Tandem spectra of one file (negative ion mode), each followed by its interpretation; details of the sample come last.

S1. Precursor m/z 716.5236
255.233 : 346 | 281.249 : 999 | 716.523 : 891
Ion C39H75NO8P-, likely [M-H]- of C39H76NO8P; structure open. Estimated probability 0.99.
Peaks:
- 716.523 = C39H75NO8P- precursor
- 281.249 = C18H33O2-
- 255.233 = C16H31O2-

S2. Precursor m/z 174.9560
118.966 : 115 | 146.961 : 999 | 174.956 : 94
Reads as calcium adduct ion (CaC3H3O6-). Estimated probability 0.89.

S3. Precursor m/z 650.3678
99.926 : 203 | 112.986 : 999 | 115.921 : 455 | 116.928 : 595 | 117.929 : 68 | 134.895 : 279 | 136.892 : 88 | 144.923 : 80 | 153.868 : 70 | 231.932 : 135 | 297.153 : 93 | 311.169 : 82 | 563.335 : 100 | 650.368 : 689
Composition C31H57NO11P-; not identified further. This scan alone may not settle the call. Much of the strong signal is not assigned to this ion.

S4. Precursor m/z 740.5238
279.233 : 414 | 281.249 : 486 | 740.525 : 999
Ion C41H75NO8P-, likely [M-H]- of C41H76NO8P; structure open. Estimated probability 0.99.
Peaks:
- 740.525 = C41H75NO8P- precursor
- 281.249 = C18H33O2-
- 279.233 = C18H31O2-

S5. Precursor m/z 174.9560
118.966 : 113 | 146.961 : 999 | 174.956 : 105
Reads as calcium adduct ion (CaC3H3O6-). Estimated probability 0.89.

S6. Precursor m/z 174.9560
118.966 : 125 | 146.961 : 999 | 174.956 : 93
Reads as calcium adduct ion (CaC3H3O6-). Estimated probability 0.89.

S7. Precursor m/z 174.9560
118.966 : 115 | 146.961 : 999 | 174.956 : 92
Reads as calcium adduct ion (CaC3H3O6-). Estimated probability 0.89.

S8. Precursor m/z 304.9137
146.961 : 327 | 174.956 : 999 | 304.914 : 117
Likely inorganic or metal-containing ion. This scan alone may not settle the call. Estimated probability 0.78.

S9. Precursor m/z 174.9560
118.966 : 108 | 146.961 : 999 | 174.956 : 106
Reads as calcium adduct ion (CaC3H3O6-). Estimated probability 0.89.

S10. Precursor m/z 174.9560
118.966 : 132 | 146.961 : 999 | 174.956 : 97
Reads as calcium adduct ion (CaC3H3O6-). Estimated probability 0.89.

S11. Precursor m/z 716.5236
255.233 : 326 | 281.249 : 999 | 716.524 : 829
Ion C39H75NO8P-, likely [M-H]- of C39H76NO8P; structure open. Estimated probability 0.99.
Peaks:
- 716.524 = C39H75NO8P- precursor
- 281.249 = C18H33O2-
- 255.233 = C16H31O2-

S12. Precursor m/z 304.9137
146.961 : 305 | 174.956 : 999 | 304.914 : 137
Likely inorganic or metal-containing ion. This scan alone may not settle the call. Estimated probability 0.78.

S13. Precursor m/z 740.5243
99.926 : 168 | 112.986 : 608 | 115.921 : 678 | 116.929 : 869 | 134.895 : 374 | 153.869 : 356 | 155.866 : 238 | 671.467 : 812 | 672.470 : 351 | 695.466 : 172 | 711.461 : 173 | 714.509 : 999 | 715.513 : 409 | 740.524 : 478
Composition C41H75NO8P-; not identified further. This scan alone may not settle the call. Much of the strong signal is not assigned to this ion.

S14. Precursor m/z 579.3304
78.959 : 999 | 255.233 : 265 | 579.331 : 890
Probably PA 25:1;O2, C28H53O10P, as [M-H]-. Estimated probability 0.86.
Peaks:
- 579.331 = C28H52O10P- precursor
- 255.233 = C16H31O2-
- 78.959 = O3P-

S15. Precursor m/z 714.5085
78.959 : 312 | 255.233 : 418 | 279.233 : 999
Ion C39H73NO8P-, likely [M-H]- of C39H74NO8P; structure open. Estimated probability 0.99.
Peaks:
- 279.233 = C18H31O2-
- 255.233 = C16H31O2-
- 78.959 = O3P-

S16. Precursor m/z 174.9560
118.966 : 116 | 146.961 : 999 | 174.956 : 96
Reads as calcium adduct ion (CaC3H3O6-). Estimated probability 0.89.

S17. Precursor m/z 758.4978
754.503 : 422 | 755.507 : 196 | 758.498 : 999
Composition C40H73NO10P-; not identified further. This scan alone may not settle the call.

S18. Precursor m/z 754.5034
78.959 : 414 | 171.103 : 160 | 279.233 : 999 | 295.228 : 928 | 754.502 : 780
Ion C41H73NO9P-, likely [M-H]- of C41H74NO9P; structure open. Estimated probability 0.72.
Peaks:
- 754.502 = C41H73NO9P- precursor
- 295.228 = C18H31O3-
- 279.233 = C18H31O2-
- 171.103 = C9H15O3-
- 78.959 = O3P-

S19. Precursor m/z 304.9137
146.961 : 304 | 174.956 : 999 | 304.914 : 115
Likely inorganic or metal-containing ion. This scan alone may not settle the call. Estimated probability 0.78.

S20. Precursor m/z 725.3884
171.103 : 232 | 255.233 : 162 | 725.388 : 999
Tentatively the lipid PI 25:1;O (C34H63O14P, [M-H]-). Estimated probability 0.54.
Peaks:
- 725.388 = C34H62O14P- precursor
- 255.233 = C16H31O2-
- 171.103 = C9H15O3-

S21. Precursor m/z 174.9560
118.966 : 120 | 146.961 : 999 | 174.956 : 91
Reads as calcium adduct ion (CaC3H3O6-). Estimated probability 0.89.

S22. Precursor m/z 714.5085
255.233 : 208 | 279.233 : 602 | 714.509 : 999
Probably PE 34:2, C39H74NO8P, as [M-H]-. Estimated probability 0.88.
Peaks:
- 714.509 = C39H73NO8P- precursor
- 279.233 = C18H31O2-
- 255.233 = C16H31O2-

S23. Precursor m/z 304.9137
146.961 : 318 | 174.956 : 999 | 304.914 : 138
Likely inorganic or metal-containing ion. This scan alone may not settle the call. Estimated probability 0.78.

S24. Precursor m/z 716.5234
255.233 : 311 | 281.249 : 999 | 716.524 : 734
Ion C39H75NO8P-, likely [M-H]- of C39H76NO8P; structure open. Likely class: Glycerophospholipids. Estimated probability 0.99.
Peaks:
- 716.524 = C39H75NO8P- precursor
- 281.249 = C18H33O2-
- 255.233 = C16H31O2-

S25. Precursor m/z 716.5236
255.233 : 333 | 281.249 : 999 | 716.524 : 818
Ion C39H75NO8P-, likely [M-H]- of C39H76NO8P; structure open. Estimated probability 0.99.
Peaks:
- 716.524 = C39H75NO8P- precursor
- 281.249 = C18H33O2-
- 255.233 = C16H31O2-

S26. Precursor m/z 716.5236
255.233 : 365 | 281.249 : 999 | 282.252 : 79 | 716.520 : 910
Tentatively the lipid PE 34:1 (C39H76NO8P, [M-H]-). Estimated probability 0.53.
Peaks:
- 716.520 = C39H75NO8P- precursor
- 281.249 = C18H33O2-
- 255.233 = C16H31O2-

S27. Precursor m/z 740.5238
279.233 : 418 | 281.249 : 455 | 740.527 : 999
Ion C41H75NO8P-, likely [M-H]- of C41H76NO8P; structure open. Estimated probability 1.00.
Peaks:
- 740.527 = C41H75NO8P- precursor
- 281.249 = C18H33O2-
- 279.233 = C18H31O2-

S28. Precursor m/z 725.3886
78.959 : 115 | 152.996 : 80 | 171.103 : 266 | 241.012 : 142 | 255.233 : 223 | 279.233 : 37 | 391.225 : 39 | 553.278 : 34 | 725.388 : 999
Tentatively the lipid PI 25:1;O (C34H63O14P, [M-H]-). Estimated probability 0.55.
Peaks:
- 725.388 = C34H62O14P- precursor
- 553.278 = C25H46O11P-
- 391.225 = C19H36O6P-
- 279.233 = C18H31O2-
- 255.233 = C16H31O2-
- 241.012 = C6H10O8P-
- 171.103 = C9H15O3-
- 152.996 = C3H6O5P-
- 78.959 = O3P-

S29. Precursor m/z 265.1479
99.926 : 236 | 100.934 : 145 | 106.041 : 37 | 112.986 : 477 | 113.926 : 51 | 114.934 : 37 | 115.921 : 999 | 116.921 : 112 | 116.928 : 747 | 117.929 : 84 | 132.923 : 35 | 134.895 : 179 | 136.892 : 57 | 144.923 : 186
Likely inorganic or metal-containing ion. Estimated probability 0.80.
